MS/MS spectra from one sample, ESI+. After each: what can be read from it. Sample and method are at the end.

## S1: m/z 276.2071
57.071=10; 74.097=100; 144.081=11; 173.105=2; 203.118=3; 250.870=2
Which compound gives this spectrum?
Ion C16H26N3O+, likely [M+H]+ of C16H25N3O; structure open. Class: Phenol ethers. RT = 3.0 min

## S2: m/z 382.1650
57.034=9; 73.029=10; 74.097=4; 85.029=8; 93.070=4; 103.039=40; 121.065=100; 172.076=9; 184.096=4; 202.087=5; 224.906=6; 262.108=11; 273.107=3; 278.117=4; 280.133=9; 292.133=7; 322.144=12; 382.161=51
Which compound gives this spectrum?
Ranked ion formulas (unconfirmed): C22H24NO5+ 0.89. The first would be C22H23NO5 as [M+H]+. Losses from the precursor: C2H4O2 to 322.144. Low-mass fragments fit 121.065 C8H9O+, 103.039 C4H7O3+, 85.029 C4H5O2+. RT = 3.1 min

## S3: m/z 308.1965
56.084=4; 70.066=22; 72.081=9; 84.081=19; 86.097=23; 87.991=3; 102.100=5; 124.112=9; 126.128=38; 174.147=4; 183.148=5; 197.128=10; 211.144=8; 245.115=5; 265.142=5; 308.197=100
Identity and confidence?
Ion C16H26N3O3+, likely [M+H]+ of C16H25N3O3; structure open. RT = 3.2 min.
Candidates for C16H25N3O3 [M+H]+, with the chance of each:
13% CC(C)C1C(=O)N2CCCC2C(=O)N2CCCC2C(=O)N1C (in silico)
87% other

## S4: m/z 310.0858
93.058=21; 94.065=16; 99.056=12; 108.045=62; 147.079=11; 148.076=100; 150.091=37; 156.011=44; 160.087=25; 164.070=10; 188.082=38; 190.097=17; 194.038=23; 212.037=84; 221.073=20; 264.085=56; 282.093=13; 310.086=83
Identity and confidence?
[M+H]+ of C13H15N3O4S; best candidate, uncertain: CCC(=O)Nc1ccc(S(=O)(=O)Nc2cc(C)on2)cc1. RT = 3.5 min.
Candidates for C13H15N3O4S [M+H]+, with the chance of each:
69% CCC(=O)Nc1ccc(S(=O)(=O)Nc2cc(C)on2)cc1
31% other

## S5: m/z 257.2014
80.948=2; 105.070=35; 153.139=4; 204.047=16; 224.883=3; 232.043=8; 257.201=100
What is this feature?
Ion C17H25N2+, likely [M+H]+ of C17H24N2; structure open. A better scan would help confirm this. RT = 3.8 min

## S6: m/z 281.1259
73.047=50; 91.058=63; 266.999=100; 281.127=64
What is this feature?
Reads as siloxane background ion. RT = 3.8 min

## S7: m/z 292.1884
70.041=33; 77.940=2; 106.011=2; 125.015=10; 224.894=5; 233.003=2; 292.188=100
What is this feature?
Ion C15H27NNaO3+, likely [M+Na]+ of C15H27NO3; structure open. Another ion of the same compound would help confirm this. RT = 3.8 min

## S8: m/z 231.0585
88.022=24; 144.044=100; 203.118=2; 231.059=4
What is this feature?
[M+H]+ of C12H10N2OS; best candidate, uncertain: 3-(4,5-dihydro-1,3-thiazole-2-carbonyl)-1H-indole, O=C(C1=NCCS1)c1c[nH]c2ccccc12. Class: Indoles and derivatives. RT = 4.2 min.
Candidates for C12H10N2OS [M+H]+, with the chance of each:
55% 3-(4,5-dihydro-1,3-thiazole-2-carbonyl)-1H-indole, O=C(C1=NCCS1)c1c[nH]c2ccccc12
45% other

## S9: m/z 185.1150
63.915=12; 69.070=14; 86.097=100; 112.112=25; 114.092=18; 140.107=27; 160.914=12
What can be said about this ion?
Low-mass fragments fit 140.107 C8H14NO+, 114.092 C6H12NO+, 112.112 C7H14N+. RT = 4.5 min

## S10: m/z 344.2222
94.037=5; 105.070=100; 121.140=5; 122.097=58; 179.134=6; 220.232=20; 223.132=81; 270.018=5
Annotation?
Ion C21H30NO3+, likely [M+H]+ of C21H29NO3; structure open. RT = 4.6 min

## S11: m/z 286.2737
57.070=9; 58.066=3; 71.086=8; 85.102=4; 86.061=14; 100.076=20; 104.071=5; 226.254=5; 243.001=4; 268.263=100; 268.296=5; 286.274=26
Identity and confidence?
Ion C17H36NO2+, likely [M+H]+ of C17H35NO2; structure open. RT = 5.3 min

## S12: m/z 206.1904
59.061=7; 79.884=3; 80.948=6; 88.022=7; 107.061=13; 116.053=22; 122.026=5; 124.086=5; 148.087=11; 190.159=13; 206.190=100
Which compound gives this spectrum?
Ion C14H24N+, likely [M+H]+ of C14H23N; structure open. RT = 5.3 min

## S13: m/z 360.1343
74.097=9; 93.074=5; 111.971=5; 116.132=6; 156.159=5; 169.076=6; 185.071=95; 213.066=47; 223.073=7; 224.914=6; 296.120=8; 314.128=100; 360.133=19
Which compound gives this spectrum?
Composition C21H18N3O3+; not identified further. Class: Carboxylic acids and derivatives. RT = 5.3 min

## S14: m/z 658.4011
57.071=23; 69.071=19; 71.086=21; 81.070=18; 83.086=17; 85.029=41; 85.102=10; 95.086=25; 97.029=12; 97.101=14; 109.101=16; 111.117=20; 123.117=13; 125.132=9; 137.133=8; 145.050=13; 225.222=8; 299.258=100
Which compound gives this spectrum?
Best ion formula, uncertain: C30H60NO14+. RT = 5.4 min

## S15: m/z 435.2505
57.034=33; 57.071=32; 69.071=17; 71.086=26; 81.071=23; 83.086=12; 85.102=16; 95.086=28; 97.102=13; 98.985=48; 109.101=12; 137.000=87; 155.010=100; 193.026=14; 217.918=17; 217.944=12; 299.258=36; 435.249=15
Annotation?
Tentatively the lipid LPG 15:0 (C21H43O9P, [M+H-2H2O]+). RT = 5.4 min

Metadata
Source: Bacillus subtilis
MS platform: Q Exactive HF
Preparation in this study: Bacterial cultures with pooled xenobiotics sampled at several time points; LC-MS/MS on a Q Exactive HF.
Time: time point 9
Method: Q Exactive HF
Project: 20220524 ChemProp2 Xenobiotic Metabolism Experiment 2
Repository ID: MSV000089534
